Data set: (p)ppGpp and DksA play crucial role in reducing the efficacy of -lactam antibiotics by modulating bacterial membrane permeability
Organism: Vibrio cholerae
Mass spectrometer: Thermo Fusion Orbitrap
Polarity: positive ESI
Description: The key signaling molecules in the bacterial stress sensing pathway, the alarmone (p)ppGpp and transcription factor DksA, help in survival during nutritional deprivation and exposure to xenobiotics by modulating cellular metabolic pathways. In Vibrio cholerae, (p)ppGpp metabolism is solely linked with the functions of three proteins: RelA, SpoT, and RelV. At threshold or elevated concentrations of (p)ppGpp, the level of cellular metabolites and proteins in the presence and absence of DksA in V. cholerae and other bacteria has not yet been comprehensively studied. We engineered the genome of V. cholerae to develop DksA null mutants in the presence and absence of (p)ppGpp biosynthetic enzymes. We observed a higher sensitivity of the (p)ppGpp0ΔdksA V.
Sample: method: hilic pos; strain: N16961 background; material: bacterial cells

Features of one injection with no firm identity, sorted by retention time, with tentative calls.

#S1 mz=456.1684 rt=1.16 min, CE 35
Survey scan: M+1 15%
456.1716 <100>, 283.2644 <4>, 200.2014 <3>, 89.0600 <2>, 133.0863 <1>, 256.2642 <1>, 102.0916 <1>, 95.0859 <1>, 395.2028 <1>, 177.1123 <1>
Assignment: Unassigned.

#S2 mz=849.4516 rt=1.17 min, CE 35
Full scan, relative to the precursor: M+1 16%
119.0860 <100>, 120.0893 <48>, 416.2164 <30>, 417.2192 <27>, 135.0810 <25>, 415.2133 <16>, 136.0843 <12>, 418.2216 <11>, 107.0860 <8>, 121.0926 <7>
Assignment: Unassigned.

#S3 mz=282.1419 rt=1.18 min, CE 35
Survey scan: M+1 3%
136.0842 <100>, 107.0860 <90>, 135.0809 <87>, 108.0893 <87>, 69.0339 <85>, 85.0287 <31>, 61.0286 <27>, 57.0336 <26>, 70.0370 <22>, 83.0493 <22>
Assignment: Tentative composition C15H21O5+. What was isolated is the M+1 isotope of that ion.

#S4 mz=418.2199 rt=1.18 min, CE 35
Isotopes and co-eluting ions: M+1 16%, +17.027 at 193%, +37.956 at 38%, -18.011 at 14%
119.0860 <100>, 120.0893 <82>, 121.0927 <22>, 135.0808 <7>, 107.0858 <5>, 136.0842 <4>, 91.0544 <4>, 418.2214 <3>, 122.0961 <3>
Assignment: Unknown.

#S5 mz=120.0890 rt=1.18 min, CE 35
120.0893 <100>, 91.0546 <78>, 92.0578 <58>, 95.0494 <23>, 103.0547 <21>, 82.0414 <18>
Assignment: Ion formula C9H11+; adduct and structure open. What was isolated is the M+1 isotope of that ion.

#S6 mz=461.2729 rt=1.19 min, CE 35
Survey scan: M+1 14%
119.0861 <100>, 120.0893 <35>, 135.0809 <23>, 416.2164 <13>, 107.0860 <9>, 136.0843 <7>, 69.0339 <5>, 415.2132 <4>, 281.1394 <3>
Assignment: Neutral losses: C2H7N to 416.2164.

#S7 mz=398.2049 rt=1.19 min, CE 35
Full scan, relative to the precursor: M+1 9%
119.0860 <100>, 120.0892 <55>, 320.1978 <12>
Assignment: Ion formula C24H29O5+; adduct and structure open. What was isolated is the M+1 isotope of that ion.

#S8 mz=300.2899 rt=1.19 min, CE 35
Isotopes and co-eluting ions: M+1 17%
282.2801 <100> C18H36NO+, 300.2909 <39> C18H38NO2+ precursor, 62.0603 <19> C2H8NO+, 256.2641 <18> C16H34NO+, 86.0603 <16> C4H8NO+, 100.0760 <16> C5H10NO+, 57.0701 <15> C4H9+, 85.1014 <6> C6H13+, 142.0101 <5>, 241.0281 <5>
Assignment: Tentatively the lipid SPB 18:1;O2 (C18H37NO2, [M+H]+).

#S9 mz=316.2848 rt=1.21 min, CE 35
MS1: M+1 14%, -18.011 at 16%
316.2857 <100> C18H38NO3+ precursor, 216.1236 <100>, 87.0445 <65> C4H7O2+, 256.2643 <50> C16H34NO+, 102.0918 <45> C5H12NO+, 159.0655 <36>, 84.0809 <24> C5H10N+, 99.0444 <23> C5H7O2+, 176.0924 <20>, 115.0392 <18> C5H7O3+
Assignment: Tentative composition C18H38NO3+.

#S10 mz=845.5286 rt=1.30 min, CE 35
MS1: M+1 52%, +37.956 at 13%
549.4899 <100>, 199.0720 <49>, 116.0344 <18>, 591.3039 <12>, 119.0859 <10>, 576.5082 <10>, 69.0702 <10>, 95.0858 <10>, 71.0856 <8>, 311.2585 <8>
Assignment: Not annotated.

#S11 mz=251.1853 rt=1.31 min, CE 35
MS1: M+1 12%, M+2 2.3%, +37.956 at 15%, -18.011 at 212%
59.0494 <100> C3H7O+, 57.0337 <16> C3H5O+, 117.0914 <9> C6H13O2+, 150.0026 <7>, 149.9746 <7>, 149.9940 <6>, 151.1575 <5>, 149.9669 <5>
Assignment: [M+H]+ of C12H26O5; best candidate, uncertain: Tetrapropylene glycol, CC(O)COC(C)COC(C)COC(C)CO.
Structure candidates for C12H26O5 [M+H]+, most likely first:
- Tetrapropylene glycol, CC(O)COC(C)COC(C)COC(C)CO: 51%
- CC(O)COC(C)COCC(C)OCC(C)O: 6%
- 1-[2-[2-(2-hydroxypropoxy)propoxy]propoxy]propan-2-ol, CC(O)COCC(C)OCC(C)OCC(C)O: 5%
- CC(O)COCC(C)OC(C)COCC(C)O: 5%
- 3-[3-[3-(3-hydroxypropoxy)propoxy]propoxy]propan-1-ol, OCCCOCCCOCCCOCCCO: 5%
- other: 28%

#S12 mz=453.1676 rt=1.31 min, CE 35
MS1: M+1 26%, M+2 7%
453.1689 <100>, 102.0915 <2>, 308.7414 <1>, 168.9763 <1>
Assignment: Tentative composition C24H30KO6+. This scan alone may not settle the call.

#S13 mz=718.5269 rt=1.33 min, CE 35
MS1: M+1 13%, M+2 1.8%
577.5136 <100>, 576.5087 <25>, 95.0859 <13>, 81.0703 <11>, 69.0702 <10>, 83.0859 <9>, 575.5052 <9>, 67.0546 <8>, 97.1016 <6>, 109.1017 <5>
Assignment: Ranked ion formulas (unconfirmed): C34H78N3O8P2+ (score 0.73, explains 91%). Assuming C34H78N3O8P2+: assigned ions: 109.1017 C8H13+, 97.1016 C7H13+, 95.0859 C7H11+, 83.0859 C6H11+, 81.0703 C6H9+, 69.0702 C5H9+, 67.0546 C5H7+.

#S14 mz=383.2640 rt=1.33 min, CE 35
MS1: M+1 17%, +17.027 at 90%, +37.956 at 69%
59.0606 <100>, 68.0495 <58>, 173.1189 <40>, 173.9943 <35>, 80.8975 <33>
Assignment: Ion formula C18H39O8+; adduct and structure open. This scan alone may not settle the call. Some main peaks are unassigned, so the spectrum may be mixed.

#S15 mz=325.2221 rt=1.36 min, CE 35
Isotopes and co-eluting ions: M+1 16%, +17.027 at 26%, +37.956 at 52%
57.0338 <100> C3H5O+, 59.0495 <89> C3H7O+, 75.0444 <51> C3H7O2+, 133.0864 <34> C6H13O3+, 73.0286 <30> C3H5O2+, 115.0756 <25> C6H11O2+, 173.1177 <18> C9H17O3+, 191.1282 <14> C9H19O4+, 59.0607 <13>, 57.0699 <12> C4H9+
Assignment: Tentative composition C15H33O7+. This scan alone may not settle the call.

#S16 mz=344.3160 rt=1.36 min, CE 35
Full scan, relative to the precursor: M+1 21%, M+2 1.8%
88.0761 <100> C4H10NO+, 344.3173 <60> C20H42NO3+ precursor, 241.2364 <49>, 283.2642 <44> C18H35O2+, 70.0655 <26> C4H8N+, 106.0867 <23> C4H12NO2+, 240.2330 <18> C15H30NO+, 86.0969 <7> C5H12N+, 57.0702 <7> C4H9+, 89.0602 <5>
Assignment: [M+H]+ of C20H41NO3; a weak lead is N,N-bis(2-hydroxyethyl)hexadecanamide, CCCCCCCCCCCCCCCC(=O)N(CCO)CCO or something close to it.
Structure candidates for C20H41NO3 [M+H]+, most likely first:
- N,N-bis(2-hydroxyethyl)hexadecanamide, CCCCCCCCCCCCCCCC(=O)N(CCO)CCO: 52%
- other: 48%

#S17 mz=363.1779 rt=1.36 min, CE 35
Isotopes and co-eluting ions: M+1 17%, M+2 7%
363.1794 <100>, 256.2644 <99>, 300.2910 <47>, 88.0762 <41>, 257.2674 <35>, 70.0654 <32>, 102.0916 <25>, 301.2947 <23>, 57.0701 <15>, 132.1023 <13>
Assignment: No confident match or formula.

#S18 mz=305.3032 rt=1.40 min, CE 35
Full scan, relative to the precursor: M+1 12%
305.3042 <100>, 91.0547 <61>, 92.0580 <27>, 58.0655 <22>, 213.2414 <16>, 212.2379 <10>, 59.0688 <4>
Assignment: [M]+ of C21H38N; a weak lead is Benzododecinium, CCCCCCCCCCCC[N+](C)(C)Cc1ccccc1 or something close to it. What was isolated is the M+1 isotope of that ion.

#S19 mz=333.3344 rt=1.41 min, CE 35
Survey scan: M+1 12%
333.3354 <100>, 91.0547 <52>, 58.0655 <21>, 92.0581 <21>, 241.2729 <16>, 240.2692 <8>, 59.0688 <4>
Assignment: [M]+ of C23H42N; probably Benzyl-dimethyl-tetradecylammonium, CCCCCCCCCCCCCC[N+](C)(C)Cc1ccccc1 or a near isomer. What was isolated is the M+1 isotope of that ion.

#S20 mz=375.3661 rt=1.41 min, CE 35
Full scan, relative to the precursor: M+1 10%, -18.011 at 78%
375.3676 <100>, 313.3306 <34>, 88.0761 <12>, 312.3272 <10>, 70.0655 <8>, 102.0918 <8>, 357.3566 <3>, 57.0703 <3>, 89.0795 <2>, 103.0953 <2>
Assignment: Ion formula C22H48NO3+; adduct and structure open. What was isolated is the M+1 isotope of that ion.

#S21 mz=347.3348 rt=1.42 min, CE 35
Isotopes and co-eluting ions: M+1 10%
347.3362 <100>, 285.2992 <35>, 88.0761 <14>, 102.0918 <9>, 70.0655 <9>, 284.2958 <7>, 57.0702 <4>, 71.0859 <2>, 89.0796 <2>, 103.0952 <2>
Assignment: Tentative composition C20H44NO3+. What was isolated is the M+1 isotope of that ion.

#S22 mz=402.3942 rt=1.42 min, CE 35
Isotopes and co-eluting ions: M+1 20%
402.3957 <100> C24H52NO3+ precursor, 340.3586 <34> C22H46NO+, 88.0762 <11> C4H10NO+, 102.0918 <7> C5H12NO+, 70.0655 <6> C4H8N+, 241.2367 <5>, 57.0699 <3> C4H9+, 384.3853 <3> C24H50NO2+, 59.0605 <2>, 71.0856 <2> C5H11+
Assignment: [M+H]+ of C24H51NO3; a weak lead is 2-[2-(2-hydroxyethoxy)ethyl-octadecylamino]ethanol, CCCCCCCCCCCCCCCCCCN(CCO)CCOCCO or something close to it.
Structure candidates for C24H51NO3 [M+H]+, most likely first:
- 2-[2-(2-hydroxyethoxy)ethyl-octadecylamino]ethanol, CCCCCCCCCCCCCCCCCCN(CCO)CCOCCO: 63%
- other: 37%

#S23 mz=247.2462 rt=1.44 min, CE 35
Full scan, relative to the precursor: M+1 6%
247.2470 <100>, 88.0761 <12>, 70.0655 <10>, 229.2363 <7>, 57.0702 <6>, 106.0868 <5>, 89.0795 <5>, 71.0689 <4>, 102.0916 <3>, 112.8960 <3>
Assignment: Ion formula C14H32NO2+; adduct and structure open. What was isolated is the M+1 isotope of that ion.

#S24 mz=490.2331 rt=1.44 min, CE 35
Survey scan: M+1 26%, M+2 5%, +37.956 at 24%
490.2347 <100> C21H42KNO7P+ precursor, 447.1918 <47> C19H37KO7P+, 179.9830 <26> C2H8KNO4P+, 99.0445 <16> C5H7O2+, 429.1807 <5> C19H35KO6P+, 112.8959 <5>, 195.0239 <4>, 333.2440 <4>, 161.9723 <4> C2H6KNO3P+, 137.0480 <4>
Assignment: Tentatively the lipid LPE 16:1 (C21H42NO7P, [M+K]+). Another ion of the same compound would help confirm this.

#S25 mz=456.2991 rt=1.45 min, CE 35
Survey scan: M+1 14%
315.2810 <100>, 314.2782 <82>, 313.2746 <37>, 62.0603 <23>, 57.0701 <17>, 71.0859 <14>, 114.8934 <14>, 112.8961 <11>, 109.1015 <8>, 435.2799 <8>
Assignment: Tentative composition C21H45NO7P+. What was isolated is the M+2 isotope of that ion.

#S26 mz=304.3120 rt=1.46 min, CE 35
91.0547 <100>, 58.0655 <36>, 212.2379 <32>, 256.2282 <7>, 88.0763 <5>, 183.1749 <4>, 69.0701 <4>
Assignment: Not annotated. The spectrum may be mixed.

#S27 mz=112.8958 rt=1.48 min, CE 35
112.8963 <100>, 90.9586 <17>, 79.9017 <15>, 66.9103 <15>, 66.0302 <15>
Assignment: Likely inorganic or metal-containing ion.

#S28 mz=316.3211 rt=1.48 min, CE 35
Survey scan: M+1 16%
316.3220 <100> C19H42NO2+ precursor, 86.0969 <75> C5H12N+, 199.1809 <28>, 94.9297 <15>, 141.8824 <11>, 56.0496 <11> C3H6N+, 88.8759 <11>, 66.0335 <10>, 69.0701 <10> C5H9+
Assignment: Tentative composition C19H42NO2+.
Structure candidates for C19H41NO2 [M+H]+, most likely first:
- CC(C)(C)COC(C)(C)CCOC(C)(C)CCNC(C)(C)C: 14%
- other: 86%

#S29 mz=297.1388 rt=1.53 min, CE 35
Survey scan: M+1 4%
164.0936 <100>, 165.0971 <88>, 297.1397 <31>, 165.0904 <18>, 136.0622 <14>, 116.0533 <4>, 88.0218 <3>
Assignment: C12H18N5O4+; most likely C12H17N5O4 as [M+H]+. No structure assigned. What was isolated is the M+1 isotope of that ion.

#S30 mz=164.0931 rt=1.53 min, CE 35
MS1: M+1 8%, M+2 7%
164.0936 <100> C7H10N5+ precursor, 123.0557 <20>, 120.0435 <9> C5H4N4+•, 121.0512 <6> C5H5N4+, 80.0497 <5> C5H6N+, 149.0703 <5> C6H7N5+•, 162.0782 <5>, 71.0607 <4> C3H7N2+, 123.0666 <3> C5H7N4+, 122.0593 <3> C5H6N4+•
Assignment: [M+H]+ of C7H9N5, probably 6-dimethylaminopurine, CN(C)c1ncnc2nc[nH]c12.
Structure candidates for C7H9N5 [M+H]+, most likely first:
- 6-dimethylaminopurine, CN(C)c1ncnc2nc[nH]c12: 79%
- N,N-dimethyl-3H-imidazo[4,5-b]pyrazin-5-amine, CN(C)c1cnc2nc[nH]c2n1: 6%
- N,N-dimethylpurin-1-amine, CN(C)n1cnc2ncnc-2c1: 4%
- other: 11%
